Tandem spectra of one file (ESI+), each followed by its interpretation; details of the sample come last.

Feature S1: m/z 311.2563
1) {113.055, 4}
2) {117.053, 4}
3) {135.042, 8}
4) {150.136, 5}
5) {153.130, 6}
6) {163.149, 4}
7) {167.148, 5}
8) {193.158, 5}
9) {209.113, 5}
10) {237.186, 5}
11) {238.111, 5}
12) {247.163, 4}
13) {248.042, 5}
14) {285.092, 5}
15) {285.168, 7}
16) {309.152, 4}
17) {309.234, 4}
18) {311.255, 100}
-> Tentative composition C19H35O3+. A better scan would help confirm this. Observed at 417 s.

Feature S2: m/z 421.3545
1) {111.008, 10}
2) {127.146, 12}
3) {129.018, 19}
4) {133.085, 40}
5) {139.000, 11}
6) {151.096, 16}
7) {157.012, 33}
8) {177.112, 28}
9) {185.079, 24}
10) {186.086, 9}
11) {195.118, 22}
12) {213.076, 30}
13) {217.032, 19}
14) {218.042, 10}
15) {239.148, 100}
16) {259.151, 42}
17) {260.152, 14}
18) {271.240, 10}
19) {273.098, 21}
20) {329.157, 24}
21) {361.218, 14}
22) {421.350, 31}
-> Composition C23H49O6+; not identified further. A better scan would help confirm this. Observed at 408 s.

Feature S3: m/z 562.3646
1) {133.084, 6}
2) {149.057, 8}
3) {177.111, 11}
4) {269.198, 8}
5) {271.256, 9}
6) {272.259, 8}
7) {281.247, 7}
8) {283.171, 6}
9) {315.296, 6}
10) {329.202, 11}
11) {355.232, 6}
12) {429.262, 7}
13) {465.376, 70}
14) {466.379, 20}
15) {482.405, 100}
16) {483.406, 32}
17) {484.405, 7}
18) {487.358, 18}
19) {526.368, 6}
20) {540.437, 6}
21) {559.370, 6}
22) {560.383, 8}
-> Tentative composition C25H56NO10S+. Another ion of the same compound would help confirm this. Observed at 419 s.

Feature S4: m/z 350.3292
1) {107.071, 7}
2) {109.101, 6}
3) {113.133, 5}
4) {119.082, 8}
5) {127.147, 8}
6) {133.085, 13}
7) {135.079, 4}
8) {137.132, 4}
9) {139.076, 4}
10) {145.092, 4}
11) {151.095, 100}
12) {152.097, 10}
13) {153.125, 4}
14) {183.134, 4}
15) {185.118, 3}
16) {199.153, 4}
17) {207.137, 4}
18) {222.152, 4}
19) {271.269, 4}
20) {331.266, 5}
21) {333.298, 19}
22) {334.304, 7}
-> [M+NH4]+ of C19H40O4; a weak lead is 2-[2-(2-tridecoxyethoxy)ethoxy]ethanol, CCCCCCCCCCCCCOCCOCCOCCO or something close to it. Observed at 415 s.
Peak formulas, by exact mass: m/z 333.298 C19H41O4+ (NH3 lost); m/z 151.095 C6H15O4+; m/z 127.147 C9H19+; m/z 113.133 C8H17+; m/z 109.101 C8H13+; m/z 107.071 C4H11O3+
Chance of each structure for C19H40O4 [M+NH4]+: 2-[2-(2-tridecoxyethoxy)ethoxy]ethanol, CCCCCCCCCCCCCOCCOCCOCCO (22%); something else (78%)

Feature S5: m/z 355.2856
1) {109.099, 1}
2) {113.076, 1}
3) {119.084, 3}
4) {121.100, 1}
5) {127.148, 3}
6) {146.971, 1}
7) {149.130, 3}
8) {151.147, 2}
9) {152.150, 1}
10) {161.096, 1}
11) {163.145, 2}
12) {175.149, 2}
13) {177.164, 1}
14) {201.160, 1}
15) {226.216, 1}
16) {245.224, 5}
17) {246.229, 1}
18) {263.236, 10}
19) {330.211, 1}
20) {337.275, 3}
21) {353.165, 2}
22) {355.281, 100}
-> Probably MG 18:2, C21H38O4, as [M+H]+. Observed at 414 s.
Peak formulas, by exact mass: m/z 337.275 C21H37O3+ (H2O lost); m/z 263.236 C18H31O+ (C3H8O3 lost); m/z 245.224 C18H29+; m/z 177.164 C13H21+; m/z 175.149 C13H19+; m/z 161.096 C11H13O+; m/z 151.147 C11H19+; m/z 149.130 C11H17+; m/z 127.148 C9H19+; m/z 121.100 C9H13+; m/z 119.084 C9H11+; m/z 109.099 C8H13+

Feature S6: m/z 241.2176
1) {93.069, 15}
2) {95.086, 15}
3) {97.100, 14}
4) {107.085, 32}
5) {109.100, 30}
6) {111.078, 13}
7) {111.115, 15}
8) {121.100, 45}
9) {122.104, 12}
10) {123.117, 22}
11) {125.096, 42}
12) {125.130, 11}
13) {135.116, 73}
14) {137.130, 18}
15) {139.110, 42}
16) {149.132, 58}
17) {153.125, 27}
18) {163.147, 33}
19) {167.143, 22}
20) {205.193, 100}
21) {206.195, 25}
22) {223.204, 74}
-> C15H29O2+; most likely C15H28O2 as [M+H]+. No structure assigned. Observed at 412 s.
Peak formulas, by exact mass: m/z 223.204 C15H27O+ (H2O lost); m/z 205.193 C15H25+ (2 H2O lost); m/z 167.143 C11H19O+ (C4H10O lost); m/z 163.147 C12H19+ (C3H10O2 lost); m/z 153.125 C10H17O+ (C5H12O lost); m/z 139.110 C9H15O+; m/z 137.130 C10H17+; m/z 125.130 C9H17+; m/z 125.096 C8H13O+; m/z 123.117 C9H15+; m/z 121.100 C9H13+; m/z 111.115 C8H15+; m/z 111.078 C7H11O+; m/z 109.100 C8H13+; m/z 107.085 C8H11+; m/z 97.100 C7H13+; m/z 95.086 C7H11+; m/z 93.069 C7H9+

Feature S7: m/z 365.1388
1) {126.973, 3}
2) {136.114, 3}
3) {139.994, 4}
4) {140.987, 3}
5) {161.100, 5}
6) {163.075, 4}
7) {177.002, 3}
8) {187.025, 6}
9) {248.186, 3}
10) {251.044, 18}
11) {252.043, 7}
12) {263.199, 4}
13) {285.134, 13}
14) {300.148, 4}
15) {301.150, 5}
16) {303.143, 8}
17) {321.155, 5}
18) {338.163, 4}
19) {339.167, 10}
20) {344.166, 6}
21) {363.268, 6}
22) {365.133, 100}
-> Composition C20H22NaO5+; not identified further. Another ion of the same compound would help confirm this. Observed at 418 s.

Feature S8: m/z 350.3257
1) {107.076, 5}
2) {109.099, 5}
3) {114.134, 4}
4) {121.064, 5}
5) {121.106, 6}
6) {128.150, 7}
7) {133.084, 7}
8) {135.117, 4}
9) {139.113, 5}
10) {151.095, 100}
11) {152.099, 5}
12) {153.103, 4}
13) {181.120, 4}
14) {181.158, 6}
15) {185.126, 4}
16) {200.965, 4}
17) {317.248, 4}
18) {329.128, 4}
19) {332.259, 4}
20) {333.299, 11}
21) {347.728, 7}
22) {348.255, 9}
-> Tentative composition C19H44NO4+. Observed at 417 s.
Peak formulas, by exact mass: m/z 333.299 C19H41O4+ (NH3 lost); m/z 181.158 C12H21O+; m/z 151.095 C6H15O4+; m/z 139.113 C9H15O+; m/z 135.117 C10H15+; m/z 109.099 C8H13+
Chance of each structure for C19H40O4 [M+NH4]+: 2-[2-(2-tridecoxyethoxy)ethoxy]ethanol, CCCCCCCCCCCCCOCCOCCOCCO (38%); something else (62%)

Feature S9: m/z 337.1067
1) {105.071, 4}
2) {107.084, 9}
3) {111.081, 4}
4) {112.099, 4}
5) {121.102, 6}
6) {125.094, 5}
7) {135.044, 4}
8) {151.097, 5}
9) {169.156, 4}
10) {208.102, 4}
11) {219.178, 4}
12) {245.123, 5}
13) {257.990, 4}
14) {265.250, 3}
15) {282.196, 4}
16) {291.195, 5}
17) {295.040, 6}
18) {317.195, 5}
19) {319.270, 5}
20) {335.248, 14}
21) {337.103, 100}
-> Composition C18H18NaO5+; not identified further. Another ion of the same compound would help confirm this. Observed at 419 s.

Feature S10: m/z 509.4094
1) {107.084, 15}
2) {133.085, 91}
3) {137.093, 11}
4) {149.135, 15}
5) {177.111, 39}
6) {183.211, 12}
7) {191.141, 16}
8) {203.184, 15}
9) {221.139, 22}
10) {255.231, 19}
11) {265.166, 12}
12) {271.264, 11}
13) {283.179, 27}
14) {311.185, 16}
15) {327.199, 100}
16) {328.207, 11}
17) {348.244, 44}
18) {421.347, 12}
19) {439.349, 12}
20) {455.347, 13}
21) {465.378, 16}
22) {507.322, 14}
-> C27H57O8+; most likely C27H56O8 as [M+H]+. No structure assigned. A better scan would help confirm this. Observed at 406 s.
Peak formulas, by exact mass: m/z 465.378 C25H53O7+ (C2H4O lost); m/z 421.347 C23H49O6+ (C4H8O2 lost); m/z 327.199 C14H31O8+; m/z 271.264 C17H35O2+; m/z 265.166 C12H25O6+; m/z 255.231 C16H31O2+; m/z 191.141 C13H19O+; m/z 183.211 C13H27+; m/z 137.093 C9H13O+; m/z 107.084 C8H11+
Chance of each structure for C27H56O8 [M+H]+: CCCCCCCCCCCCCOCCOCCOCCOCCOCCOCCOCCO (20%); CC(C)CCCCCCCCCCOCCOCCOCCOCCOCCOCCOCCO (8%); something else (72%)

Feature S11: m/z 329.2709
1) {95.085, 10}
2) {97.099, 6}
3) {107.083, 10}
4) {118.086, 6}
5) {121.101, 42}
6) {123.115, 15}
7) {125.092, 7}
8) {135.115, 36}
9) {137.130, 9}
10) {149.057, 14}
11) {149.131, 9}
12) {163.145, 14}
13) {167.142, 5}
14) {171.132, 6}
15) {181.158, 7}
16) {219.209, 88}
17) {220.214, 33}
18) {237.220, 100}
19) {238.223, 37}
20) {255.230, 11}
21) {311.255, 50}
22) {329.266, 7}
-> Probably MG 16:1, C19H36O4, as [M+H]+. Observed at 407 s.
Peak formulas, by exact mass: m/z 329.266 C19H37O4+ (precursor); m/z 311.255 C19H35O3+ (H2O lost); m/z 255.230 C16H31O2+ (C3H6O2 lost); m/z 237.220 C16H29O+ (C3H8O3 lost); m/z 219.209 C16H27+; m/z 181.158 C12H21O+; m/z 167.142 C11H19O+; m/z 163.145 C12H19+; m/z 149.131 C11H17+; m/z 135.115 C10H15+; m/z 123.115 C9H15+; m/z 121.101 C9H13+; m/z 107.083 C8H11+; m/z 97.099 C7H13+; m/z 95.085 C7H11+

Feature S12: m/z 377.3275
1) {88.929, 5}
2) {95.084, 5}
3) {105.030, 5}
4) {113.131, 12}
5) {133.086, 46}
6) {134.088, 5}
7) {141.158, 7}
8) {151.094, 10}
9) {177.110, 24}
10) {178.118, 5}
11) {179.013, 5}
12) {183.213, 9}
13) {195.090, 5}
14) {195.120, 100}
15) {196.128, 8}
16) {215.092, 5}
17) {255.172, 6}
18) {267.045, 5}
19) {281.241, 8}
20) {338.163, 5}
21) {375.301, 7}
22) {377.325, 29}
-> [M+H]+ of C21H44O5; a weak lead is 2-[2-[2-(2-tridecoxyethoxy)ethoxy]ethoxy]ethanol, CCCCCCCCCCCCCOCCOCCOCCOCCO or something close to it. Observed at 409 s.
Peak formulas, by exact mass: m/z 377.325 C21H45O5+ (precursor); m/z 195.120 C8H19O5+; m/z 151.094 C6H15O4+; m/z 113.131 C8H17+; m/z 95.084 C7H11+
Chance of each structure for C21H44O5 [M+H]+: 2-[2-[2-(2-tridecoxyethoxy)ethoxy]ethoxy]ethanol, CCCCCCCCCCCCCOCCOCCOCCOCCO (53%); something else (47%)

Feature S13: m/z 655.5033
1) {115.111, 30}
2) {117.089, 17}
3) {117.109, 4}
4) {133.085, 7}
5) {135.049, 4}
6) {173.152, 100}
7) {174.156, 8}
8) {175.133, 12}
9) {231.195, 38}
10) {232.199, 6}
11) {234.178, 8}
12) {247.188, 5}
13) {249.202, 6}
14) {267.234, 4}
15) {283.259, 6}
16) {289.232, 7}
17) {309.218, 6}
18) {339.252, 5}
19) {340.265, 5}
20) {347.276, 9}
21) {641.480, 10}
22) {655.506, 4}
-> C34H71O11+; most likely C34H70O11 as [M+H]+. No structure assigned. Observed at 413 s.
Peak formulas, by exact mass: m/z 641.480 C33H69O11+ (CH2 lost); m/z 347.276 C19H39O5+; m/z 339.252 C20H35O4+; m/z 309.218 C22H29O+; m/z 283.259 C18H35O2+; m/z 247.188 C13H27O4+; m/z 231.195 C13H27O3+; m/z 175.133 C9H19O3+; m/z 173.152 C10H21O2+; m/z 133.085 C6H13O3+; m/z 117.089 C6H13O2+; m/z 115.111 C7H15O+
Chance of each structure for C34H70O11 [M+H]+: CCCCOC(C)COC(C)COC(C)COC(C)COC(C)COC(C)COC(C)COC(C)COC(C)COC(C)CO (23%); CCCCOCC(C)OCC(C)OCC(C)OCC(C)OCC(C)OCC(C)OCC(C)OCC(C)OCC(C)OCC(C)O (in silico) (6%); something else (71%)

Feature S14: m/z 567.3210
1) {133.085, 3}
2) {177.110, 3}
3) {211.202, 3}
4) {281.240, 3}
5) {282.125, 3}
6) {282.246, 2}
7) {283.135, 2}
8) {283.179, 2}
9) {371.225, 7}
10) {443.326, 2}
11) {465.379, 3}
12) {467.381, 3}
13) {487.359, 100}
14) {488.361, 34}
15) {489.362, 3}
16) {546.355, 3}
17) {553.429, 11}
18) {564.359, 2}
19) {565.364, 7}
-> [M+Na]+ of C25H52O10S; a weak lead is CCCCCCCCCCCCCOCCOCCOCCOCCOCCOCCOS(=O)(=O)O or something close to it. Observed at 419 s.
Peak formulas, by exact mass: m/z 487.359 C25H52NaO7+ (SO3 lost); m/z 371.225 C16H35O9+
Chance of each structure for C25H52O10S [M+Na]+: CCCCCCCCCCCCCOCCOCCOCCOCCOCCOCCOS(=O)(=O)O (62%); something else (38%)

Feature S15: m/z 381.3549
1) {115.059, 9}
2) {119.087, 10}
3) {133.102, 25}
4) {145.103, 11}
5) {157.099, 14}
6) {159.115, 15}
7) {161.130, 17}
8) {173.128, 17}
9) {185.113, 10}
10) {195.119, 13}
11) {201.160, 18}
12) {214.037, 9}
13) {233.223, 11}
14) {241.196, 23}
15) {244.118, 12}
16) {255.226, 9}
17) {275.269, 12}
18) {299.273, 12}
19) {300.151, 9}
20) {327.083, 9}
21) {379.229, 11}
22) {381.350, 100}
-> Tentative composition C28H45+. A better scan would help confirm this. Observed at 413 s.

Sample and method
Species: Homo sapiens
Mass spectrometer: maXis
Run details: material: skin swab
Data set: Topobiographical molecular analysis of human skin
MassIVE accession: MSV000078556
